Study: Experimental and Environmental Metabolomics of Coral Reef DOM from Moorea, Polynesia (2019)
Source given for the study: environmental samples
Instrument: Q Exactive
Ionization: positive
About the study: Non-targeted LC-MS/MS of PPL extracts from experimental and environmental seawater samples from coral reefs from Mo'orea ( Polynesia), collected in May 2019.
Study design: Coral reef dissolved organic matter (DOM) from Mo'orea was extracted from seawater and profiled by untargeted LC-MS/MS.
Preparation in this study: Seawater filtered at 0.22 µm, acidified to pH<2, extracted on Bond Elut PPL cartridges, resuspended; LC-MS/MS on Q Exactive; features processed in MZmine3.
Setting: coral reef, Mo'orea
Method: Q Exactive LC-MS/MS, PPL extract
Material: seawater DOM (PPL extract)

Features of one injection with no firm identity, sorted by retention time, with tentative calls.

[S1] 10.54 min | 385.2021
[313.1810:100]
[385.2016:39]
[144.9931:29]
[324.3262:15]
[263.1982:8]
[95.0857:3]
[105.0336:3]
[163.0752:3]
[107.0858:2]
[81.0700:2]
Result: Tentative composition C18H34NaO5S+. (p = 0.71).
Peak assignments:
- 385.2016: C18H34NaO5S+ precursor
- 313.1810: C15H30NaO3S+
- 263.1982: C15H28NaO2+
- 144.9931: C3H6NaO3S+
Candidates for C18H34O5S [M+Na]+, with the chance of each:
- CCCCCCCCCCCCOC(=O)CCS(=O)CCC(=O)O (in silico) (13%)
- other (87%)

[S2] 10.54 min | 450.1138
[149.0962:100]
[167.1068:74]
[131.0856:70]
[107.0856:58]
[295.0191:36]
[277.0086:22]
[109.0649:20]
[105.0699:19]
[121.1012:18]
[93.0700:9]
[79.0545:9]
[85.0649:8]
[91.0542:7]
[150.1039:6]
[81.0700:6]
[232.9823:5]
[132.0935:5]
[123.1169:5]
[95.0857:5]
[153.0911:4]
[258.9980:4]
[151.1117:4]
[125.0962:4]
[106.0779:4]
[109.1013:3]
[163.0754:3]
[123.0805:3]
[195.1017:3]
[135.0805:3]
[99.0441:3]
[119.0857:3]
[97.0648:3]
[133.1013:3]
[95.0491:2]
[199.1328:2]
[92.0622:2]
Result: Candidate ion formulas, none certain: C28H17FNO4+ (score 0.51, explains 97%). Low-mass fragments fit 167.1068 C10H15O2+, 149.0962 C10H13O+, 131.0856 C10H11+, 121.1012 C9H13+, 109.0649 C7H9O+, 107.0856 C8H11+, 105.0699 C8H9+, 93.0700 C7H9+, 91.0542 C7H7+, 85.0649 C5H9O+, 81.0700 C6H9+, 79.0545 C6H7+.

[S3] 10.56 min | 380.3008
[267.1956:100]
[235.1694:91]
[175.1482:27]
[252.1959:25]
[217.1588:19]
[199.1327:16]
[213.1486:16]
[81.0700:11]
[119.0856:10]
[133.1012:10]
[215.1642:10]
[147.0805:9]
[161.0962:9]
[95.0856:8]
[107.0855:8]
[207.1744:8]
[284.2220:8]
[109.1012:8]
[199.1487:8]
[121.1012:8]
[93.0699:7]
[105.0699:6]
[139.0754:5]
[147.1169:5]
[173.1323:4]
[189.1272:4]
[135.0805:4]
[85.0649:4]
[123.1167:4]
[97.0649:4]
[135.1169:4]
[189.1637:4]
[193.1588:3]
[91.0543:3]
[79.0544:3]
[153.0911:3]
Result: C19H42NO6+; most likely C19H38O6 as [M+NH4]+. No structure assigned. This scan alone may not settle the call. (p = 0.71).
Peak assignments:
- 284.2220: C16H30NO3+
- 267.1956: C16H27O3+
- 207.1744: C14H23O+
- 199.1487: C15H19+
- 199.1327: C11H19O3+
- 189.1272: C13H17O+
- 175.1482: C13H19+
- 173.1323: C13H17+
- 161.0962: C11H13O+
- 147.1169: C11H15+
- 147.0805: C10H11O+
- 139.0754: C8H11O2+
- 135.0805: C9H11O+
- 133.1012: C10H13+
- 121.1012: C9H13+
- 119.0856: C9H11+
- 109.1012: C8H13+
- 107.0855: C8H11+
- 105.0699: C8H9+
- 95.0856: C7H11+
- 93.0699: C7H9+
- 81.0700: C6H9+

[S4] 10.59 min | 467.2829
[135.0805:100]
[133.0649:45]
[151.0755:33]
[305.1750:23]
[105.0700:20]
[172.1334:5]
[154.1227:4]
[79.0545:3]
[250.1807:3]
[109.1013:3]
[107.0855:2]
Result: Low-mass fragments fit 172.1334 C9H18NO2+, 151.0755 C9H11O2+, 135.0805 C9H11O+, 105.0700 C8H9+.

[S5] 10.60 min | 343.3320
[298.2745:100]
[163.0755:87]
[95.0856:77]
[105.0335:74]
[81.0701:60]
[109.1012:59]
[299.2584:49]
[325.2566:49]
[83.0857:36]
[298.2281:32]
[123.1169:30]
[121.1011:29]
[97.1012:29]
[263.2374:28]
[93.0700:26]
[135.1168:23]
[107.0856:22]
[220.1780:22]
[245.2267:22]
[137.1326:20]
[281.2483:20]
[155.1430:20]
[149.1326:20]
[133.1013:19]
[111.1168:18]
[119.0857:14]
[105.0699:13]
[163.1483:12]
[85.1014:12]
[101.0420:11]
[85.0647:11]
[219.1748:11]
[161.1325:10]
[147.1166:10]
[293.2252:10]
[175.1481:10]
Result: Tentative composition C20H43N2O2+. The call may need more than this one scan. (p = 0.65).
Peak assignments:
- 298.2745: C18H36NO2+
- 175.1481: C13H19+
- 163.1483: C12H19+
- 161.1325: C12H17+
- 155.1430: C10H19O+
- 149.1326: C11H17+
- 147.1166: C11H15+
- 137.1326: C10H17+
- 135.1168: C10H15+
- 133.1013: C10H13+
- 123.1169: C9H15+
- 121.1011: C9H13+
- 119.0857: C9H11+
- 111.1168: C8H15+
- 109.1012: C8H13+
- 107.0856: C8H11+
- 105.0699: C8H9+
- 97.1012: C7H13+
- 95.0856: C7H11+
- 93.0700: C7H9+
- 85.1014: C6H13+
- 85.0647: C5H9O+
- 83.0857: C6H11+
- 81.0701: C6H9+

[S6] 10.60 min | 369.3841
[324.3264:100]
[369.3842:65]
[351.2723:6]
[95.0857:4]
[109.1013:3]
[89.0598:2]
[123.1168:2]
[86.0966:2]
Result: Likely Stearamidopropyl dimethylamine, CCCCCCCCCCCCCCCCCC(=O)NCCCN(C)C or a close isomer (C23H48N2O, [M+H]+). (p = 0.80).
Peak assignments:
- 369.3842: C23H49N2O+ precursor
- 324.3264: C21H42NO+
Candidates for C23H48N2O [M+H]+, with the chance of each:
- Stearamidopropyl dimethylamine, CCCCCCCCCCCCCCCCCC(=O)NCCCN(C)C (80%)
- other (20%)

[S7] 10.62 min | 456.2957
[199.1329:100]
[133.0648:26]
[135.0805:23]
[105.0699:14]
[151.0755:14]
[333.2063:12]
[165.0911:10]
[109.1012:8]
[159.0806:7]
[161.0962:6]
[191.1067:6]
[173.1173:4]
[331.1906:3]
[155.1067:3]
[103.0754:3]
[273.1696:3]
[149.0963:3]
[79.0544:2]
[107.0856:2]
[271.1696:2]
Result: Tentative composition C24H42NO7+. This scan alone may not settle the call. (p = 0.71).
Peak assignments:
- 199.1329: C11H19O3+
- 191.1067: C12H15O2+
- 173.1173: C9H17O3+
- 165.0911: C10H13O2+
- 161.0962: C11H13O+
- 159.0806: C11H11O+
- 151.0755: C9H11O2+
- 135.0805: C9H11O+
- 133.0648: C9H9O+
- 109.1012: C8H13+
- 105.0699: C8H9+

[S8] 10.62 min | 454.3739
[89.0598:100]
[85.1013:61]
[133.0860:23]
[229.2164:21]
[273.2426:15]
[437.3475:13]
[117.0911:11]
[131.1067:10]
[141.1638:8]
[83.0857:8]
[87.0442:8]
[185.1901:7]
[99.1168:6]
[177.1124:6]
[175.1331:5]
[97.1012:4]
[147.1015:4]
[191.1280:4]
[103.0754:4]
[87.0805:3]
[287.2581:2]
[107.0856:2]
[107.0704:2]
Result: [M+NH4]+ of C23H48O7; a weak lead is CCCCCCCCCCCOCCOCCOCCOCCOCCOCCO or something close to it. Class: Organooxygen compounds. (p = 0.51).
Peak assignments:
- 437.3475: C23H49O7+
- 229.2164: C14H29O2+
- 185.1901: C12H25O+
- 177.1124: C8H17O4+
- 175.1331: C9H19O3+
- 141.1638: C10H21+
- 133.0860: C6H13O3+
- 131.1067: C7H15O2+
- 117.0911: C6H13O2+
- 99.1168: C7H15+
- 89.0598: C4H9O2+
- 87.0442: C4H7O2+
- 85.1013: C6H13+
- 83.0857: C6H11+

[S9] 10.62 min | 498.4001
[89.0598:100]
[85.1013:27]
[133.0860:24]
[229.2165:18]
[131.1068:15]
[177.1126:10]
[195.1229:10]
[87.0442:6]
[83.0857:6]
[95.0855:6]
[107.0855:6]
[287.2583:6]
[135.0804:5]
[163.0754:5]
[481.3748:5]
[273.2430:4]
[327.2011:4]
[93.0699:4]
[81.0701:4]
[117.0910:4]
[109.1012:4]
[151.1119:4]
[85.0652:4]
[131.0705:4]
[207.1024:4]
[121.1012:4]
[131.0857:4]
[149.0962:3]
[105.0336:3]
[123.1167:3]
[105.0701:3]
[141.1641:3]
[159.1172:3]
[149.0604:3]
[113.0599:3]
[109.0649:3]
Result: [M+NH4]+ of C25H52O8; a weak lead is CCCCCCCCCCCOCCOCCOCCOCCOCCOCCOCCO or something close to it. (p = 0.51).
Peak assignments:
- 481.3748: C25H53O8+
- 327.2011: C14H31O8+
- 273.2430: C16H33O3+
- 229.2165: C14H29O2+
- 195.1229: C8H19O5+
- 177.1126: C8H17O4+
- 163.0754: C10H11O2+
- 135.0804: C9H11O+
- 133.0860: C6H13O3+
- 131.1068: C7H15O2+
- 117.0910: C6H13O2+
- 109.1012: C8H13+
- 107.0855: C8H11+
- 95.0855: C7H11+
- 93.0699: C7H9+
- 89.0598: C4H9O2+
- 87.0442: C4H7O2+
- 85.1013: C6H13+
- 83.0857: C6H11+
- 81.0701: C6H9+

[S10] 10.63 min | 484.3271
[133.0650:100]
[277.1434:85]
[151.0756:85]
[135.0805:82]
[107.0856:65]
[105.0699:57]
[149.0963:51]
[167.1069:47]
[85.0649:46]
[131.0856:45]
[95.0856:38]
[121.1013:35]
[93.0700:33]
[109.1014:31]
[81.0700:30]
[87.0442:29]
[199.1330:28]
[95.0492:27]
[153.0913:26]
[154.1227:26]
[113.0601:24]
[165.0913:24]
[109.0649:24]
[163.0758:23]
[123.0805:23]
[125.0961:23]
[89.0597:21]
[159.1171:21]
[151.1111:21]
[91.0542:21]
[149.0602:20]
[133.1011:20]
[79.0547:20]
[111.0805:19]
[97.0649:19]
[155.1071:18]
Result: Tentative composition C26H46NO7+. (p = 0.57).
Peak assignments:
- 199.1330: C11H19O3+
- 167.1069: C10H15O2+
- 165.0913: C10H13O2+
- 163.0758: C10H11O2+
- 159.1171: C12H15+
- 155.1071: C9H15O2+
- 154.1227: C9H16NO+
- 153.0913: C9H13O2+
- 151.1111: C10H15O+
- 151.0756: C9H11O2+
- 149.0963: C10H13O+
- 149.0602: C9H9O2+
- 135.0805: C9H11O+
- 133.1011: C10H13+
- 133.0650: C9H9O+
- 131.0856: C10H11+
- 125.0961: C8H13O+
- 123.0805: C8H11O+
- 121.1013: C9H13+
- 113.0601: C6H9O2+
- 111.0805: C7H11O+
- 109.1014: C8H13+
- 109.0649: C7H9O+
- 107.0856: C8H11+
- 105.0699: C8H9+
- 97.0649: C6H9O+
- 95.0856: C7H11+
- 95.0492: C6H7O+
- 93.0700: C7H9+
- 91.0542: C7H7+
- 87.0442: C4H7O2+
- 85.0649: C5H9O+
- 81.0700: C6H9+
- 79.0547: C6H7+

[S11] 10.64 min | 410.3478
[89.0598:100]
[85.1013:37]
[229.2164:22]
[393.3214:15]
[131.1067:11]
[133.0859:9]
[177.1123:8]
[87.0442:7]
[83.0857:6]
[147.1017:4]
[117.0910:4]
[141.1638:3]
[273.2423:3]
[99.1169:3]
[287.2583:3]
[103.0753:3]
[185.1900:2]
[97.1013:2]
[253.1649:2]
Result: [M+NH4]+ of C21H44O6; a weak lead is 2-[2-[2-[2-(2-undecoxyethoxy)ethoxy]ethoxy]ethoxy]ethanol, CCCCCCCCCCCOCCOCCOCCOCCOCCO or something close to it. (p = 0.51).
Peak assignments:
- 393.3214: C21H45O6+
- 147.1017: C7H15O3+
- 131.1067: C7H15O2+
- 87.0442: C4H7O2+
- 85.1013: C6H13+
- 83.0857: C6H11+

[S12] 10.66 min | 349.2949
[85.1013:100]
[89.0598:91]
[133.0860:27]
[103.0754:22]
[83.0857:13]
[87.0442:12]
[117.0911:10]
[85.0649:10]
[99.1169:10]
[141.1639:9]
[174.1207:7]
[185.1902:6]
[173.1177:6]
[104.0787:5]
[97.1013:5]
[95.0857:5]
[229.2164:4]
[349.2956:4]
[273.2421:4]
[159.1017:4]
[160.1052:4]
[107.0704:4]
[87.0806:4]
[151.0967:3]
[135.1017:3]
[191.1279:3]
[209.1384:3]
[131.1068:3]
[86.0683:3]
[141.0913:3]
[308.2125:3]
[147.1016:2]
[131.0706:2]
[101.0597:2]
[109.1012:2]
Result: C19H41O5+; most likely C19H40O5 as [M+H]+. No structure assigned. Class: Organooxygen compounds. (p = 0.98).
Peak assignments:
- 349.2956: C19H41O5+ precursor
- 273.2421: C16H33O3+
- 229.2164: C14H29O2+
- 185.1902: C12H25O+
- 173.1177: C9H17O3+
- 141.1639: C10H21+
- 117.0911: C6H13O2+
- 103.0754: C5H11O2+
- 99.1169: C7H15+
- 97.1013: C7H13+
- 95.0857: C7H11+
- 87.0442: C4H7O2+
- 85.1013: C6H13+
- 85.0649: C5H9O+
- 83.0857: C6H11+
Candidates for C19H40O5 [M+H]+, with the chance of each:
- CCCCCCCCCCOCCOCCOCCOCC(C)O (in silico) (8%)
- CCCCCCCCCCOCC(C)OCCOCCOCCO (in silico) (3%)
- CCCCCCCCCCOCCOCCOCCOCCCO (in silico) (3%)
- other (86%)

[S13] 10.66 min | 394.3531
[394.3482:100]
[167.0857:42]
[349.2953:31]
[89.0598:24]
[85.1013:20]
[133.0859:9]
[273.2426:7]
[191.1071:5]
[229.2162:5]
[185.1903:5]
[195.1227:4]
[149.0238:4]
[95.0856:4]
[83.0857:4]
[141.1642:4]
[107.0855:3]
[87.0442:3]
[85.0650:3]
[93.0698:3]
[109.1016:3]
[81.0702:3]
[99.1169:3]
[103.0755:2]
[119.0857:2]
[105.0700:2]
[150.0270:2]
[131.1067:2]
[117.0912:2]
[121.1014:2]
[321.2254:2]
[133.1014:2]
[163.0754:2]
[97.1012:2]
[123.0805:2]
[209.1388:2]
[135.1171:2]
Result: Mass differences fit C2H7N to 349.2953. Low-mass fragments fit 141.1642 C10H21+, 133.1014 C10H13+, 133.0859 C6H13O3+, 131.1067 C7H15O2+, 121.1014 C9H13+, 119.0857 C9H11+, 117.0912 C6H13O2+, 109.1016 C8H13+, 107.0855 C8H11+, 105.0700 C8H9+, 103.0755 C5H11O2+, 99.1169 C7H15+, 95.0856 C7H11+, 93.0698 C7H9+, 89.0598 C4H9O2+, 87.0442 C4H7O2+, 85.1013 C6H13+, 85.0650 C5H9O+, 83.0857 C6H11+, 81.0702 C6H9+. Often a marker: 133.0859 (polyethylene glycol unit), 89.0598 (polyethylene glycol unit); isomers are possible.

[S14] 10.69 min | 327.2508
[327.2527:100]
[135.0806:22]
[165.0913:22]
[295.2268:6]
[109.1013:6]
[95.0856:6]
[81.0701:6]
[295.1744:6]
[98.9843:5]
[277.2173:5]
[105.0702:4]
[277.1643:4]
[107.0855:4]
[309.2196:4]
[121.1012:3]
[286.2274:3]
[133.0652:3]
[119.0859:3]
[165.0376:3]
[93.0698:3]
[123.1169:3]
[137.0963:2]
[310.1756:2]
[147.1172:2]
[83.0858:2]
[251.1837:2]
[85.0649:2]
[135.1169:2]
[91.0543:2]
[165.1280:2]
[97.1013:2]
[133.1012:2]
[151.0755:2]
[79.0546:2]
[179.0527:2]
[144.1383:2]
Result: Composition C17H36NaO4+; not identified further. This ion alone may not settle the call.

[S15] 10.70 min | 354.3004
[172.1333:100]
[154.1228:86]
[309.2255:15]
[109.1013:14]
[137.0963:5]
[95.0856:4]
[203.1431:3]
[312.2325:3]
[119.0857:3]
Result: [M+H]+ of C21H39NO3; a weak lead is 2-[1-[(dodecanoylamino)methyl]cyclohexyl]acetic acid, CCCCCCCCCCCC(=O)NCC1(CC(=O)O)CCCCC1 or something close to it. (p = 0.50).
Peak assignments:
- 172.1333: C9H18NO2+
- 154.1228: C9H16NO+
- 137.0963: C9H13O+
- 109.1013: C8H13+
- 95.0856: C7H11+
Candidates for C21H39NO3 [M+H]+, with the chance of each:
- 2-[1-[(dodecanoylamino)methyl]cyclohexyl]acetic acid, CCCCCCCCCCCC(=O)NCC1(CC(=O)O)CCCCC1 (50%)
- other (50%)

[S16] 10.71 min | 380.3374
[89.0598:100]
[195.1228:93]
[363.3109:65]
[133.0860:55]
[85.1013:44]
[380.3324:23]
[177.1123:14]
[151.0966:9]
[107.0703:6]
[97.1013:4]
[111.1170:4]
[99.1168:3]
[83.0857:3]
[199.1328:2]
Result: Likely 3,6,9,12-Tetraoxatetracosan-1-ol, CCCCCCCCCCCCOCCOCCOCCOCCO or a close isomer (C20H42O5, [M+NH4]+). (p = 0.83).
Peak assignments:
- 363.3109: C20H43O5+
- 195.1228: C8H19O5+
- 151.0966: C6H15O4+
- 111.1170: C8H15+
- 107.0703: C4H11O3+
- 97.1013: C7H13+
- 85.1013: C6H13+
Candidates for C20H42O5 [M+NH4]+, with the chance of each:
- 3,6,9,12-Tetraoxatetracosan-1-ol, CCCCCCCCCCCCOCCOCCOCCOCCO (83%)
- 2-[2-[2-[2-(3-methylundecoxy)ethoxy]ethoxy]ethoxy]ethanol, CCCCCCCCC(C)CCOCCOCCOCCOCCO (6%)
- other (11%)
